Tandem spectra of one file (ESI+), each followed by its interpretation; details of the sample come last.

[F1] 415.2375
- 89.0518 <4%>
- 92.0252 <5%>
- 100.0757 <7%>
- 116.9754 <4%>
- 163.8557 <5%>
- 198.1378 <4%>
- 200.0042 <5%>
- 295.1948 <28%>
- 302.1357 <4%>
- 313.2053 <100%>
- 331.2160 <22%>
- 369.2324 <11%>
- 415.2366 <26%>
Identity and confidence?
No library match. Ranked ion formulas (unconfirmed): C19H35N4O4S+ 0.38. Losses from the precursor: CH2O2 to 369.2324. Fragments with one fitting formula: 100.0757 C5H10NO+. Elutes at 183 s. CE 35.

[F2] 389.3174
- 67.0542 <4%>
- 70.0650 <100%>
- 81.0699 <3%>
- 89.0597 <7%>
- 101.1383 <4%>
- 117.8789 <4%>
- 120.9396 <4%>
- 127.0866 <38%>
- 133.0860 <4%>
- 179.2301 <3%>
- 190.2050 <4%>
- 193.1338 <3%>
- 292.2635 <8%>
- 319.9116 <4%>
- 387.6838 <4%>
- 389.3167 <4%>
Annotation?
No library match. Ranked ion formulas (unconfirmed): C24H41N2O2+ 0.45. Fragments with one fitting formula: 127.0866 C6H11N2O+, 89.0597 C4H9O2+, 70.0650 C4H8N+. Often a marker: 70.0650 (proline immonium); isomers are possible. Elutes at 167 s. CE 35.

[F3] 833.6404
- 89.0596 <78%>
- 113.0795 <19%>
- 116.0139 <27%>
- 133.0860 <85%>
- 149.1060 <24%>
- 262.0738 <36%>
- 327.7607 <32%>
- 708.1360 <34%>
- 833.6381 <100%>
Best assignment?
Best ion formula, uncertain: C42H90NO14+. What was isolated is the M+1 isotope of that ion. Estimated probability 0.81. Elutes at 184 s. CE 35.

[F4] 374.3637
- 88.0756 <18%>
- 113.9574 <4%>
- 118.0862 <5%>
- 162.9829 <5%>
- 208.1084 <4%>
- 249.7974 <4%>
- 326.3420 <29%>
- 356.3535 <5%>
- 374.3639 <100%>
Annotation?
[M+H]+ of C22H47NO3; a weak lead is N,N-bis(2-hydroxyethyl)octadecan-1-amine oxide, CCCCCCCCCCCCCCCCCC[N+]([O-])(CCO)CCO or something close to it. Likely class: Organonitrogen compounds. Estimated probability 0.54. Elutes at 181 s. CE 35.
Annotated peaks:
  374.3639: C22H48NO3+ (precursor)
  356.3535: C22H46NO2+ loss of H2O
  326.3420: C21H44NO+ loss of CH4O2
  118.0862: C5H12NO2+
  88.0756: C4H10NO+
Chance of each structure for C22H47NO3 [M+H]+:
  N,N-bis(2-hydroxyethyl)octadecan-1-amine oxide, CCCCCCCCCCCCCCCCCC[N+]([O-])(CCO)CCO 0.54
  something else 0.46

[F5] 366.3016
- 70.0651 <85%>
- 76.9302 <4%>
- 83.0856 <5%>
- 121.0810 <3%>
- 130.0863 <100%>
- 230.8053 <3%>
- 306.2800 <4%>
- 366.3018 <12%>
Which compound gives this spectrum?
Likely formula C22H39NO3 ([M+H]+, ion C22H40NO3+). Estimated probability 0.83. Elutes at 173 s. CE 35.
Annotated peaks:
  366.3018: C22H40NO3+ (precursor)
  130.0863: C6H12NO2+
  83.0856: C6H11+
  70.0651: C4H8N+
Chance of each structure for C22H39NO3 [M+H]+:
  CCCCCCC=CCCCCCCCC(=O)N1CCCC1C(=O)OC (in silico) 0.15
  something else 0.85

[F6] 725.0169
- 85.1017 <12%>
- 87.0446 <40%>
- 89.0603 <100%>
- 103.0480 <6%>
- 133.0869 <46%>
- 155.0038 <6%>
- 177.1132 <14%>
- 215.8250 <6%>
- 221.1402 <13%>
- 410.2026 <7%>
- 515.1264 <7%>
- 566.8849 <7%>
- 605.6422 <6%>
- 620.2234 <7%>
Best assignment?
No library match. No confident formula. Fragments with one fitting formula: 89.0603 C4H9O2+, 87.0446 C4H7O2+, 85.1017 C6H13+. Often a marker: 89.0603 (polyethylene glycol unit); isomers are possible. The spectrum may be mixed. Elutes at 183 s. CE 35.

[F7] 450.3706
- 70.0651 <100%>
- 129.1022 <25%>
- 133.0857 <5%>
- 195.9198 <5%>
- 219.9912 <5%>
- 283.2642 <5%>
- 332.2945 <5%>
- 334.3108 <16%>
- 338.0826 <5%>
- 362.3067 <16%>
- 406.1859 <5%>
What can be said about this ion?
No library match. Ranked ion formulas (unconfirmed): C24H53NO4P+ 0.12; C26H48N3O3+ 0.10. Fragments with one fitting formula: 129.1022 C6H13N2O+, 70.0651 C4H8N+. Often a marker: 70.0651 (proline immonium); isomers are possible. Elutes at 169 s. CE 35.

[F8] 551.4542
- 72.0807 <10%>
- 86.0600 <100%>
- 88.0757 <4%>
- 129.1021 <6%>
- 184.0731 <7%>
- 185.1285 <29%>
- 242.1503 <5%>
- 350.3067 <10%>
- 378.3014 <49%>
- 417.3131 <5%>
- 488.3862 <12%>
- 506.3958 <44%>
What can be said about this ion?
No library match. No confident formula. Losses from the precursor: C2H7N to 506.3958. Fragments with one fitting formula: 129.1021 C6H13N2O+, 86.0600 C4H8NO+, 72.0807 C4H10N+. Elutes at 161 s. CE 35.

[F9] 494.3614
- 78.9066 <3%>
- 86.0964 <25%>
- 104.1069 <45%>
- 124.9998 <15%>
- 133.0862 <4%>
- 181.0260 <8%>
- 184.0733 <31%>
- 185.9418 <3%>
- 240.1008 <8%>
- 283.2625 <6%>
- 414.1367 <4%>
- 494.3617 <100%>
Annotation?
Likely the lipid LPC O-17:1 (C25H52NO6P, [M+H]+). Estimated probability 0.89. Elutes at 163 s. CE 35.
Annotated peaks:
  494.3617: C25H53NO6P+ (precursor)
  283.2625: C18H35O2+
  184.0733: C5H15NO4P+
  181.0260: C5H10O5P+
  124.9998: C2H6O4P+
  104.1069: C5H14NO+
  86.0964: C5H12N+

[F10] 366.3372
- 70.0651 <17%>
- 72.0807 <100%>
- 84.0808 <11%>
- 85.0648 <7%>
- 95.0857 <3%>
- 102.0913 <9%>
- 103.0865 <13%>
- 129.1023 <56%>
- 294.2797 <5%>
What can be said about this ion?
Best ion formula, uncertain: C23H44NO2+. Estimated probability 0.60. Elutes at 181 s. CE 35.
Annotated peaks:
  294.2797: C19H36NO+ loss of C4H8O
  102.0913: C5H12NO+
  85.0648: C5H9O+
  84.0808: C5H10N+
  72.0807: C4H10N+
  70.0651: C4H8N+

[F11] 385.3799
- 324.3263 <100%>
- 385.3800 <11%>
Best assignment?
[M+H]+ of C23H48N2O2; a weak lead is N,N-dimethyl-3-(octadecanoylamino)propan-1-amine oxide, CCCCCCCCCCCCCCCCCC(=O)NCCC[N+](C)(C)[O-] or something close to it. Estimated probability 0.58. Elutes at 180 s. CE 35.
Annotated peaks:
  385.3800: C23H49N2O2+ (precursor)
  324.3263: C21H42NO+ loss of C2H7NO
Chance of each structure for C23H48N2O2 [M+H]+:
  N,N-dimethyl-3-(octadecanoylamino)propan-1-amine oxide, CCCCCCCCCCCCCCCCCC(=O)NCCC[N+](C)(C)[O-] 0.58
  CC(C)CCCCCCCCCCCCCCC(=O)NCCC[N+](C)(C)[O-] 0.05
  something else 0.37

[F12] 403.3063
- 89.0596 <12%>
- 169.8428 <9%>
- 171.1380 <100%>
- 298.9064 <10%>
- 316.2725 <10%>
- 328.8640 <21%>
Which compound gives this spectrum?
Best ion formula, uncertain: C22H43O6+. Estimated probability 0.72. Elutes at 157 s. CE 35.
Annotated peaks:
  171.1380: C10H19O2+
Chance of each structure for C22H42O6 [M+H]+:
  Triethylene glycol bis(2-ethylhexanoate), CCCCC(CC)C(=O)OCCOCCOCCOC(=O)C(CC)CCCC 0.16
  something else 0.84

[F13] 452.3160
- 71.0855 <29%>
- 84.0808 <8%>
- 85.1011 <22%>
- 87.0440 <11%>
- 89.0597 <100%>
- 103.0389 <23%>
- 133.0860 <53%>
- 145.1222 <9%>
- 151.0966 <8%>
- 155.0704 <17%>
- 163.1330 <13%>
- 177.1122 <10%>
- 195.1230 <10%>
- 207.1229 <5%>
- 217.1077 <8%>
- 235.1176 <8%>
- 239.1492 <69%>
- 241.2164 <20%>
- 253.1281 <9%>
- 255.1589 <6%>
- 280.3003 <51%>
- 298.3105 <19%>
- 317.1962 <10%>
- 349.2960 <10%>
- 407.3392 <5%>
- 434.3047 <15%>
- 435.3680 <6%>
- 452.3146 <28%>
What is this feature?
Best ion formula, uncertain: C22H47NO6P+. Estimated probability 0.66. The spectrum may be mixed. Elutes at 171 s. CE 35.
Annotated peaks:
  452.3146: C22H47NO6P+ (precursor)
  298.3105: C19H40NO+
  280.3003: C19H38N+
  241.2164: C15H29O2+
  163.1330: C8H19O3+
  155.0704: C8H11O3+
  145.1222: C8H17O2+
  103.0389: C4H7O3+
  87.0440: C4H7O2+
  85.1011: C6H13+
  84.0808: C5H10N+
  71.0855: C5H11+

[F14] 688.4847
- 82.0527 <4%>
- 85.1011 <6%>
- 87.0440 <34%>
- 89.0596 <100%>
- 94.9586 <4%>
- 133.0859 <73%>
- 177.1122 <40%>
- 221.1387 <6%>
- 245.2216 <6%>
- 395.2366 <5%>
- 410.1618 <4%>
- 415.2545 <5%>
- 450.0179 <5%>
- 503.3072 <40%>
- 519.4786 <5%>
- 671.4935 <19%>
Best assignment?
Likely formula C39H68O8 ([M+Na]+, ion C39H68NaO8+). What was isolated is the M+1 isotope of that ion. Estimated probability 0.80. The spectrum may be mixed. Elutes at 156 s. CE 35.

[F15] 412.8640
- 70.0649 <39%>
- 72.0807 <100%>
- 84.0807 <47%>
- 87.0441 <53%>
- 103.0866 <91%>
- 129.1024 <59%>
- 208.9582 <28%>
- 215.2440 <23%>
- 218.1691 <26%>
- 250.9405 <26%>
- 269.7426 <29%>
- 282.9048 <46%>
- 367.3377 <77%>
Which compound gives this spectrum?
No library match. No confident formula. Fragments with one fitting formula: 129.1024 C6H13N2O+, 103.0866 C4H11N2O+, 87.0441 C4H7O2+, 84.0807 C5H10N+, 72.0807 C4H10N+, 70.0649 C4H8N+. Often a marker: 84.0807 (lysine or pipecolate immonium), 70.0649 (proline immonium); isomers are possible. Elutes at 181 s. CE 35.

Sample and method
Organism or sample type: Homo sapiens
MS platform: Obitrap ID-X Tribrid
Decomposition stage: Fresh
Time: 2-10 days (fresh, pre-placement)
Method: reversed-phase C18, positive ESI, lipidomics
Material: tibial bone
Clinical group: deceased body donor
Data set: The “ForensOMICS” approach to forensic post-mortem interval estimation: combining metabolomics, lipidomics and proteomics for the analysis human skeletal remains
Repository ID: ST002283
